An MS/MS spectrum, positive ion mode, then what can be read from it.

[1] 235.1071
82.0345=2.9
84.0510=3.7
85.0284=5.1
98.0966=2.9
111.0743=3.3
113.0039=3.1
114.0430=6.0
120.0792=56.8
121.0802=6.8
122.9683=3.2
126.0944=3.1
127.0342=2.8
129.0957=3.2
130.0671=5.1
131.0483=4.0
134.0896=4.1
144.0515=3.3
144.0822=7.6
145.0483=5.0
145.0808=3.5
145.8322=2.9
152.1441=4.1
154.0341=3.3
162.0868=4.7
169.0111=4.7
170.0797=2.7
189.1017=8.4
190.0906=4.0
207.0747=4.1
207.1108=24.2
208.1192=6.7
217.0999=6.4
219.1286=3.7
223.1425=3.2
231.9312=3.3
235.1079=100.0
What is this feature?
C12H15N2O3+; most likely C12H14N2O3 as [M+H]+. No structure assigned. Confidence 0.84. It comes off at 1.0 min.
Peak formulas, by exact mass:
  85.0284 = C4H5O2+
  98.0966 = C6H12N+
  120.0792 = C8H10N+
  131.0483 = C9H7O+
  170.0797 = C8H12NO3+ loss of C4H3N
  189.1017 = C11H13N2O+ loss of CH2O2
  207.0747 = C10H11N2O3+ loss of C2H4
  207.1108 = C11H15N2O2+ loss of CO
  235.1079 = C12H15N2O3+ (precursor)
Ranked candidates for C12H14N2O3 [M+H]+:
  CYCLO(-PHE-SER), O=C1NC(Cc2ccccc2)C(=O)NC1CO 16%
  CCC1(c2ccncc2)CC(O)C(=O)NC1=O (in silico) 6%
  other 78%

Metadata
Organism listed for the study: Homo sapiens
Acquired on: maXis
Preparation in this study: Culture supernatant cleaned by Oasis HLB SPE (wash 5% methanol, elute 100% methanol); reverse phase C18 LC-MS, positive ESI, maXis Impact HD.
Run details: material: culture supernatant; extract: SPE, 100% methanol elution; setting: anaerobic; method: C18 reverse phase, positive ESI, maXis Impact HD; strain: Propionibacterium acnes HL038PA1; medium: reinforced clostridial medium
Dataset: HMP cultures full set
Keywords: bacteria, cultures, gut
Repository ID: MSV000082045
